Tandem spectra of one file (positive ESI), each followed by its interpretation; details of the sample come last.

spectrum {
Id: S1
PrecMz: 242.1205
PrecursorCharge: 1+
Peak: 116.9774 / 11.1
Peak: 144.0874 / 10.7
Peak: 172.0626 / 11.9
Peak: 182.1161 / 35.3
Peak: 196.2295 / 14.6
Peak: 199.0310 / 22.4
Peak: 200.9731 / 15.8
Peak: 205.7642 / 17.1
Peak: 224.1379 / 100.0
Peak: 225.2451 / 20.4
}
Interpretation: Not annotated. Retention time: 3 s.

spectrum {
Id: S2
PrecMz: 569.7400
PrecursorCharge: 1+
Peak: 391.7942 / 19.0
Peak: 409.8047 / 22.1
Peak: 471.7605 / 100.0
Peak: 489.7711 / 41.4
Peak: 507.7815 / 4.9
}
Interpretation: Reads as inorganic or metal-containing ion. Retention time: 36 s.

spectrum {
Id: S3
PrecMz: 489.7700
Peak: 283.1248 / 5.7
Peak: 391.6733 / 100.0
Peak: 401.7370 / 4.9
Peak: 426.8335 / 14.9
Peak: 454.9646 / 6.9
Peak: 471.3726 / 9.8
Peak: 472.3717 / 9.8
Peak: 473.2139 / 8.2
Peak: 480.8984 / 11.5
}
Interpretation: Reads as inorganic or metal-containing ion. This scan alone may not settle the call. Retention time: 30 s.

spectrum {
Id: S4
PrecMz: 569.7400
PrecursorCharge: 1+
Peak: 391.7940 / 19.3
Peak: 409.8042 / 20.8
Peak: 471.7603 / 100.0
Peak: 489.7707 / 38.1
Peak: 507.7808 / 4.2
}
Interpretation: Reads as inorganic or metal-containing ion. Retention time: 14 s.

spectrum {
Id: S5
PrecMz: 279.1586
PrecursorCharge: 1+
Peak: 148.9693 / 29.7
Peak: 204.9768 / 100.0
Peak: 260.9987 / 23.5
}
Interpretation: Ion formula probably C16H23O4+. This scan alone may not settle the call. Some main peaks are unassigned, so the spectrum may be mixed. Retention time: 43 s.

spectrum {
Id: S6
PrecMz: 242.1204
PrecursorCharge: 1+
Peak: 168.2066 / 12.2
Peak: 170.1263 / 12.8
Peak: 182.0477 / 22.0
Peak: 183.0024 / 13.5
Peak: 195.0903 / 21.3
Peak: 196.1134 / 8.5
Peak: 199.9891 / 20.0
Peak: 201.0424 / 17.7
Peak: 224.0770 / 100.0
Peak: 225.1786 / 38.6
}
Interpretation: Ion formula probably C12H20NO2S+. This scan alone may not settle the call. Some main peaks are unassigned, so the spectrum may be mixed. Retention time: 73 s.

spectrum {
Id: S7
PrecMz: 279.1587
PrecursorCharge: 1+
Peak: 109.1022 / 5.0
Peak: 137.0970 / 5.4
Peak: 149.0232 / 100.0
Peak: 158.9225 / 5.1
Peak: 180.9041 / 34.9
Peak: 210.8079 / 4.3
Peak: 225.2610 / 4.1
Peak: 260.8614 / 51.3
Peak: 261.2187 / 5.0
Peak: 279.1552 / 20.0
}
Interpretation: C16H23O4+; most likely C16H22O4 as [M+H]+. No structure assigned. Likely class: Benzene and substituted derivatives. This scan alone may not settle the call. Retention time: 64 s.
Candidates for C16H22O4 [M+H]+, with the chance of each: Dibutyl phthalate, CCCCOC(=O)c1ccccc1C(=O)OCCCC (0.29); Diisobutyl phthalate, CC(C)COC(=O)c1ccccc1C(=O)OCC(C)C (0.09); MEHP, CCCCC(CC)COC(=O)c1ccccc1C(=O)O (0.06); Octyl hydrogen phthalate, CCCCCCCCOC(=O)c1ccccc1C(=O)O (0.04); none of these (0.52)

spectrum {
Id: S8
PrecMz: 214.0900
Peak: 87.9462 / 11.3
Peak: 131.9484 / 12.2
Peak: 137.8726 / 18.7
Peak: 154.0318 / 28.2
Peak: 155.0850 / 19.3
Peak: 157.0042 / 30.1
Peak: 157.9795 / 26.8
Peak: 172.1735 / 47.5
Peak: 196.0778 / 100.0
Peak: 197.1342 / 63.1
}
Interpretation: Ion formula probably C10H16NO2S+. This scan alone may not settle the call. Some main peaks are unassigned, so the spectrum may be mixed. Retention time: 23 s.

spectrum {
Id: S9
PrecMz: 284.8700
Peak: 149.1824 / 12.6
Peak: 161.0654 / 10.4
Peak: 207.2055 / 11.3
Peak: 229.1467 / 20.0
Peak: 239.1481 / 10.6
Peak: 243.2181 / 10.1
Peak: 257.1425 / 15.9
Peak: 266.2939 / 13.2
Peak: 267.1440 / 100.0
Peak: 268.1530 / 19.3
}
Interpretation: Reads as inorganic or metal-containing ion. This scan alone may not settle the call. Retention time: 46 s.

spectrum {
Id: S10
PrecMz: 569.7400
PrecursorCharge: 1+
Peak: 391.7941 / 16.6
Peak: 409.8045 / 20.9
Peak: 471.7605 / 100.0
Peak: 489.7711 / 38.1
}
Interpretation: Reads as inorganic or metal-containing ion. Retention time: 61 s.

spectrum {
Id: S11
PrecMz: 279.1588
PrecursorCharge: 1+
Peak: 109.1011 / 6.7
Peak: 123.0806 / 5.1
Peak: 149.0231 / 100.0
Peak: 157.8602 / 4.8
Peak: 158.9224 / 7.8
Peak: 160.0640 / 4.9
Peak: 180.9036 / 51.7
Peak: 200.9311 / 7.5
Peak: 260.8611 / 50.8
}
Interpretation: Fragment formulas: 149.0231 C8H5O3+, 109.1011 C8H13+. C16H23O4+; most likely C16H22O4 as [M+H]+. No structure assigned. Retention time: 8 s.

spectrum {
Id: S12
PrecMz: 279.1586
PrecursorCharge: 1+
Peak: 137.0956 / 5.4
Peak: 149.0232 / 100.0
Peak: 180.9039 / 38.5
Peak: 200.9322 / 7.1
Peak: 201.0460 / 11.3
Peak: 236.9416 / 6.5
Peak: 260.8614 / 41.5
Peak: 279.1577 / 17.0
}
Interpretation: Peaks explained: 149.0232 C8H5O3+, 137.0956 C9H13O+. C16H23O4+; most likely C16H22O4 as [M+H]+. No structure assigned. Retention time: 31 s.
Candidates for C16H22O4 [M+H]+, with the chance of each: Dibutyl phthalate, CCCCOC(=O)c1ccccc1C(=O)OCCCC (0.30); MEHP, CCCCC(CC)COC(=O)c1ccccc1C(=O)O (0.11); Diisobutyl phthalate, CC(C)COC(=O)c1ccccc1C(=O)OCC(C)C (0.10); Octyl hydrogen phthalate, CCCCCCCCOC(=O)c1ccccc1C(=O)O (0.06); none of these (0.43)

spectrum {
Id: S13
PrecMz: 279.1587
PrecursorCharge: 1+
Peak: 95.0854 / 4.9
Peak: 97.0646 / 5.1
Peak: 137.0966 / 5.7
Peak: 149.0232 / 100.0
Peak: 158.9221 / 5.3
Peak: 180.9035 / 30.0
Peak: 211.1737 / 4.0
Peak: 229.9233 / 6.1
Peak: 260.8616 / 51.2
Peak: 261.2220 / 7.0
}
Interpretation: Fragment formulas: 149.0232 C8H5O3+, 137.0966 C9H13O+. C16H23O4+; most likely C16H22O4 as [M+H]+. No structure assigned. Likely class: Benzene and substituted derivatives. Retention time: 76 s.
Candidates for C16H22O4 [M+H]+, with the chance of each: Dibutyl phthalate, CCCCOC(=O)c1ccccc1C(=O)OCCCC (0.30); MEHP, CCCCC(CC)COC(=O)c1ccccc1C(=O)O (0.11); Diisobutyl phthalate, CC(C)COC(=O)c1ccccc1C(=O)OCC(C)C (0.10); Octyl hydrogen phthalate, CCCCCCCCOC(=O)c1ccccc1C(=O)O (0.06); none of these (0.43)

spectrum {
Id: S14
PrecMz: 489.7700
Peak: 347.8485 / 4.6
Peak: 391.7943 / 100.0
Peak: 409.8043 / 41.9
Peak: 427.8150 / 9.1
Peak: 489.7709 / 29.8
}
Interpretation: Reads as inorganic or metal-containing ion. Retention time: 17 s.

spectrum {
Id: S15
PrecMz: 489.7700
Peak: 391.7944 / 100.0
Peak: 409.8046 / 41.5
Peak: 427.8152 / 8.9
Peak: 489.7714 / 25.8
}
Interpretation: Reads as inorganic or metal-containing ion. Retention time: 41 s.

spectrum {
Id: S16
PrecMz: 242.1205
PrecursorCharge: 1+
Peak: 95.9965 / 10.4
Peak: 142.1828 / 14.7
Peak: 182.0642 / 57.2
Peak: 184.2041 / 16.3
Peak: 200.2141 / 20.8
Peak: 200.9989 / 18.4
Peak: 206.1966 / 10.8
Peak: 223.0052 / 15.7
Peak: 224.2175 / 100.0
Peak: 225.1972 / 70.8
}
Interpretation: Ion formula probably C12H20NO2S+. This scan alone may not settle the call. Some main peaks are unassigned, so the spectrum may be mixed. Retention time: 61 s.

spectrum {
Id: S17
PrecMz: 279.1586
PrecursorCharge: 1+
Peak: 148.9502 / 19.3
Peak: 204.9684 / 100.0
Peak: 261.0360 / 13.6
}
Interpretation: Composition C16H23O4+; not identified further. This scan alone may not settle the call. Some main peaks are unassigned, so the spectrum may be mixed. Retention time: 20 s.

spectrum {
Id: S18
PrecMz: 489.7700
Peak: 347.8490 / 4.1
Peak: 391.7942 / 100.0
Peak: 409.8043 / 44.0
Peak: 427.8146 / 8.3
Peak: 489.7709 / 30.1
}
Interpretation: Reads as inorganic or metal-containing ion. Retention time: 29 s.

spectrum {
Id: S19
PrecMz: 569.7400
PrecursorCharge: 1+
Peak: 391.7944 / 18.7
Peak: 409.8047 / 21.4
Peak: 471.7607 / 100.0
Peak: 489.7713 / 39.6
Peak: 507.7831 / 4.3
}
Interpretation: Reads as inorganic or metal-containing ion. Retention time: 48 s.

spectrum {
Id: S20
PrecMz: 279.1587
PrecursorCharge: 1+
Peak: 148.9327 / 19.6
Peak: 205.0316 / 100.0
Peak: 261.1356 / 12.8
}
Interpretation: Ion formula probably C16H23O4+. This scan alone may not settle the call. Some main peaks are unassigned, so the spectrum may be mixed. Retention time: 66 s.

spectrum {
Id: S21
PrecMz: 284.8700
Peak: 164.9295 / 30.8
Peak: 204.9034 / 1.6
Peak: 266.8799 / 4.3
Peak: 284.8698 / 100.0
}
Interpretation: Reads as inorganic or metal-containing ion. Retention time: 57 s.

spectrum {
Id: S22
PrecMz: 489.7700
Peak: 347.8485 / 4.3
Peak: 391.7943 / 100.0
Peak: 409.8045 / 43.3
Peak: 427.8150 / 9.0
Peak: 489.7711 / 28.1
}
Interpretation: Reads as inorganic or metal-containing ion. Retention time: 52 s.

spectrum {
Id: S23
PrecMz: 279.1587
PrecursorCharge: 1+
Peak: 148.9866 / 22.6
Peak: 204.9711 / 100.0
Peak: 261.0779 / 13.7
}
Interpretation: Ion formula probably C16H23O4+. This scan alone may not settle the call. Some main peaks are unassigned, so the spectrum may be mixed. Retention time: 78 s.

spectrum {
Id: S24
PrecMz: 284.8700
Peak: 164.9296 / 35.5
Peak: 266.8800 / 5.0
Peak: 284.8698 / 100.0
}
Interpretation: Reads as inorganic or metal-containing ion. Retention time: 45 s.

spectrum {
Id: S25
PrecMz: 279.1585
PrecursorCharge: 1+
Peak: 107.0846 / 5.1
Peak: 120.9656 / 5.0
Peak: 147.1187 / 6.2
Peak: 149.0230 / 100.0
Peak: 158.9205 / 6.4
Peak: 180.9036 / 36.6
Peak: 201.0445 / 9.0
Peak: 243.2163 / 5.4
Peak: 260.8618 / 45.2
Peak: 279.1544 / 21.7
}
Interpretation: C16H23O4+; most likely C16H22O4 as [M+H]+. No structure assigned. Likely class: Benzene and substituted derivatives. This scan alone may not settle the call. Retention time: 54 s.
Candidates for C16H22O4 [M+H]+, with the chance of each: Dibutyl phthalate, CCCCOC(=O)c1ccccc1C(=O)OCCCC (0.30); Diisobutyl phthalate, CC(C)COC(=O)c1ccccc1C(=O)OCC(C)C (0.10); MEHP, CCCCC(CC)COC(=O)c1ccccc1C(=O)O (0.07); Octyl hydrogen phthalate, CCCCCCCCOC(=O)c1ccccc1C(=O)O (0.05); none of these (0.48)

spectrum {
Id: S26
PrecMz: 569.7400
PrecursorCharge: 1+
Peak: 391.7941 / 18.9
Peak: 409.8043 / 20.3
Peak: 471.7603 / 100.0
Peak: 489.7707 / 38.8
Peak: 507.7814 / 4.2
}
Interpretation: Reads as inorganic or metal-containing ion. Retention time: 26 s.

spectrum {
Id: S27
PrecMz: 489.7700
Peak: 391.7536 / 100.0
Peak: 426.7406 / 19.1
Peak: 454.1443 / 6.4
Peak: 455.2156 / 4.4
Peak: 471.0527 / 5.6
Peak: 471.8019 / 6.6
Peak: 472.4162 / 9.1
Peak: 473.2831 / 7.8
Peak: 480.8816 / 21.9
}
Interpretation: Reads as inorganic or metal-containing ion. This scan alone may not settle the call. Retention time: 67 s.

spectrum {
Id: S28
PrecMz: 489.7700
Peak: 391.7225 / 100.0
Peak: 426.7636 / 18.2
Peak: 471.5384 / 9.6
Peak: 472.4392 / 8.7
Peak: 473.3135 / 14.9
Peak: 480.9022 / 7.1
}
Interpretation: Reads as inorganic or metal-containing ion. This scan alone may not settle the call. Retention time: 8 s.

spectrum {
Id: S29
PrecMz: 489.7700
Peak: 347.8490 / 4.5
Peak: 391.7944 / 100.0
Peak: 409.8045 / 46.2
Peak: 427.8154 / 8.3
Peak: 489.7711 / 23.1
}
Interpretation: Reads as inorganic or metal-containing ion. Retention time: 66 s.

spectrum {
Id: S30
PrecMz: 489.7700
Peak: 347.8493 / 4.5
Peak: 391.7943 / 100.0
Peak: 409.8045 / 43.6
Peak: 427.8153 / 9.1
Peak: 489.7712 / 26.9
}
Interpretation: Reads as inorganic or metal-containing ion. Retention time: 6 s.

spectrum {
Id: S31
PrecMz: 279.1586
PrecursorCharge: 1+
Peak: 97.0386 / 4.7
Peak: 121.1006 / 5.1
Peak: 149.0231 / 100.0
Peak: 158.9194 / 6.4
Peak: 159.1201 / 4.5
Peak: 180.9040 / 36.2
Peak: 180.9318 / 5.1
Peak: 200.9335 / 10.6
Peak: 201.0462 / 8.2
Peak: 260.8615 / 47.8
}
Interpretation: C16H23O4+; most likely C16H22O4 as [M+H]+. No structure assigned. Likely class: Benzene and substituted derivatives. This scan alone may not settle the call. Retention time: 19 s.
Candidates for C16H22O4 [M+H]+, with the chance of each: Dibutyl phthalate, CCCCOC(=O)c1ccccc1C(=O)OCCCC (0.29); Diisobutyl phthalate, CC(C)COC(=O)c1ccccc1C(=O)OCC(C)C (0.09); MEHP, CCCCC(CC)COC(=O)c1ccccc1C(=O)O (0.06); Octyl hydrogen phthalate, CCCCCCCCOC(=O)c1ccccc1C(=O)O (0.04); none of these (0.52)

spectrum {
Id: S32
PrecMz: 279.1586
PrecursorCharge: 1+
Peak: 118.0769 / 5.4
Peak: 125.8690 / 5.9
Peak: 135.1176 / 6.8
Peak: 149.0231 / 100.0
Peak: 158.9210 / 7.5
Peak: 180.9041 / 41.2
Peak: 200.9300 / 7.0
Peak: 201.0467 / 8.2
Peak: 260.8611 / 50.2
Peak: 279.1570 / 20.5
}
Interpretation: C16H23O4+; most likely C16H22O4 as [M+H]+. No structure assigned. Likely class: Benzene and substituted derivatives. This scan alone may not settle the call. Retention time: 42 s.
Candidates for C16H22O4 [M+H]+, with the chance of each: Dibutyl phthalate, CCCCOC(=O)c1ccccc1C(=O)OCCCC (0.30); Diisobutyl phthalate, CC(C)COC(=O)c1ccccc1C(=O)OCC(C)C (0.10); MEHP, CCCCC(CC)COC(=O)c1ccccc1C(=O)O (0.07); Octyl hydrogen phthalate, CCCCCCCCOC(=O)c1ccccc1C(=O)O (0.05); none of these (0.48)

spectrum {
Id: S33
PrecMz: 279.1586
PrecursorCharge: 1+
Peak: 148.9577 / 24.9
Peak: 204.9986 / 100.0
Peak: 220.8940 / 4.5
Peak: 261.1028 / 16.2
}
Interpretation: Ion formula probably C16H23O4+. This scan alone may not settle the call. Some main peaks are unassigned, so the spectrum may be mixed. Retention time: 32 s.

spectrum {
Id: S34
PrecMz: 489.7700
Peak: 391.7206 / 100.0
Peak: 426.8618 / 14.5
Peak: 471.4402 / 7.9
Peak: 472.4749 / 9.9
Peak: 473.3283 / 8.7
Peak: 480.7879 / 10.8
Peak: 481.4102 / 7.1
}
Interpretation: Reads as inorganic or metal-containing ion. This scan alone may not settle the call. Retention time: 42 s.

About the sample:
Acquired on: LTQ Velos ETD
Method: LC-MS/MS lipidomics positive mode
Run type: pooled QC
Study: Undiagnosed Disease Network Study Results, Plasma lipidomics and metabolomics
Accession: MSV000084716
